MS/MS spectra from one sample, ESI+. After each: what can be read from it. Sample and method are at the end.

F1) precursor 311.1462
95.0857, 109 C7H11+; 97.0648, 124 C6H9O+; 109.1012, 120 C8H13+; 121.1013, 119 C9H13+ (C5H11NaO6 lost); 123.0417, 650 C5H8NaO2+ (C9H16O4 lost); 123.0805, 211; 125.0211, 159 C4H6NaO3+ (C10H18O3 lost); 137.0574, 161 C6H10NaO2+ (C8H14O4 lost); 179.0679, 251 C8H12NaO3+ (C6H12O3 lost); 181.0836, 376 C8H14NaO3+ (C6H10O3 lost); 193.0837, 240 C9H14NaO3+ (C5H10O3 lost); 237.1100, 801 C11H18NaO4+ (C3H6O2 lost); 253.1410, 108 C12H22NaO4+ (C2H2O2 lost); 311.1468, 1000 C14H24NaO6+ precursor
Annotation: C14H24NaO6+; most likely C14H24O6 as [M+Na]+. No structure assigned. Confidence 0.84. Observed at 10.1 min.

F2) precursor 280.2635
81.0700, 920 C6H9+ (C12H25NO lost); 83.0856, 405 C6H11+ (C12H23NO lost); 93.0698, 282 C7H9+ (C11H25NO lost); 95.0855, 1000 C7H11+ (C11H23NO lost); 97.0647, 262 C6H9O+ (C12H25N lost); 97.1013, 308 C7H13+ (C11H21NO lost); 109.1014, 652 C8H13+ (C10H21NO lost); 121.1012, 322 C9H13+ (C9H21NO lost); 123.1165, 520 C9H15+ (C9H19NO lost); 133.1007, 334 C10H13+ (C8H21NO lost); 161.1324, 251; 245.2266, 502 C18H29+ (H2O + NH3 lost); 263.2369, 632 C18H31O+ (NH3 lost); 280.2621, 834 C18H34NO+ precursor
Annotation: Probably FA 18:2 amide, C18H33NO, as [M+H]+. Confidence 0.78. Observed at 10.0 min.

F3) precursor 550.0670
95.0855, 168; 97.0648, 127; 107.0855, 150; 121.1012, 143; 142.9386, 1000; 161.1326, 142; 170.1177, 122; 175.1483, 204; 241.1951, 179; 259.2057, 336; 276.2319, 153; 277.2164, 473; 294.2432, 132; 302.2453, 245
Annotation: Low-mass fragments fit 170.1177 C9H16NO2+, 161.1326 C12H17+, 121.1012 C9H13+, 107.0855 C8H11+, 97.0648 C6H9O+, 95.0855 C7H11+. Observed at 10.0 min.

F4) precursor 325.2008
111.0440, 56 C6H7O2+; 115.0390, 31; 123.0416, 18; 153.0546, 81 C8H9O3+ (C10H20O2 lost); 181.0494, 54 C9H9O4+ (C9H20O lost); 181.1221, 25; 191.1066, 50 C12H15O2+ (C6H14O3 lost); 209.1172, 993 C12H17O3+ (C6H12O2 lost); 219.1014, 25; 237.1121, 1000 C13H17O4+ (C5H12O lost); 251.1255, 30; 269.1383, 226 C14H21O5+ (C4H8 lost); 293.1749, 92 C17H25O4+ (CH4O lost); 325.2007, 59 C18H29O5+ precursor
Annotation: C18H29O5+; most likely C18H28O5 as [M+H]+. No structure assigned. Confidence 0.84. Observed at 10.1 min.

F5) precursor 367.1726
97.0648, 114 C6H9O+; 121.0624, 277 C6H10NaO+; 123.0416, 1000 C5H8NaO2+; 123.0804, 203; 137.0573, 617 C6H10NaO2+; 179.0677, 416 C8H12NaO3+ (C9H16O4 lost); 181.0840, 145 C8H14NaO3+ (C9H14O4 lost); 193.0838, 200 C9H14NaO3+ (C8H14O4 lost); 237.1098, 884 C11H18NaO4+ (C6H10O3 lost); 293.1359, 208 C14H22NaO5+ (C3H6O2 lost); 309.1674, 123 C15H26NaO5+ (C2H2O2 lost); 329.1728, 366; 352.1820, 318; 367.1760, 402 C17H28NaO7+ precursor
Annotation: Ion formula probably C17H28NaO7+. Confidence 0.76. Observed at 10.1 min.

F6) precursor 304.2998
91.0542, 453 C7H7+; 212.2372, 281 C14H30N+ (C7H8 lost); 304.2997, 1000 C21H38N+ precursor
Annotation: [M]+ of C21H38N: Benzododecinium, CCCCCCCCCCCC[N+](C)(C)Cc1ccccc1, or an isomer much like it. Likely class: Benzene and substituted derivatives. Confidence 0.97. Observed at 10.1 min.
Possible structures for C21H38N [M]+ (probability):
97% Benzododecinium, CCCCCCCCCCCC[N+](C)(C)Cc1ccccc1
3% other

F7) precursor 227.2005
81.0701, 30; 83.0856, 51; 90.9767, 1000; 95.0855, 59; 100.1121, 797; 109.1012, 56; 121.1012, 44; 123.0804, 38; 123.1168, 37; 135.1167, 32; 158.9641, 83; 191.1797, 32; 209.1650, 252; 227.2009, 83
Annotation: Ion formula C14H27O2+; adduct and structure open. This scan alone may not settle the call. Much of the strong signal is not assigned to this ion. Observed at 10.0 min.

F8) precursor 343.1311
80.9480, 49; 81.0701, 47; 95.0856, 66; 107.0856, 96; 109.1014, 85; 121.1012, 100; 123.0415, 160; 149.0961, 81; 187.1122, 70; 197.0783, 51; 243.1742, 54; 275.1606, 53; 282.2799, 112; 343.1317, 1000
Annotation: Low-mass fragments fit 149.0961 C10H13O+, 121.1012 C9H13+, 109.1014 C8H13+, 107.0856 C8H11+, 95.0856 C7H11+, 81.0701 C6H9+. Observed at 10.1 min.

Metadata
Source given for the study: environmental samples
Mass spectrometer: Q Exactive
Study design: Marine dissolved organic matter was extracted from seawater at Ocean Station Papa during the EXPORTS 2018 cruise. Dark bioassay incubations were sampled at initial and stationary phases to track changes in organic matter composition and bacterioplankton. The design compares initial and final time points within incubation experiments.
Time: initial
Setting: dark incubation experiment
Extract: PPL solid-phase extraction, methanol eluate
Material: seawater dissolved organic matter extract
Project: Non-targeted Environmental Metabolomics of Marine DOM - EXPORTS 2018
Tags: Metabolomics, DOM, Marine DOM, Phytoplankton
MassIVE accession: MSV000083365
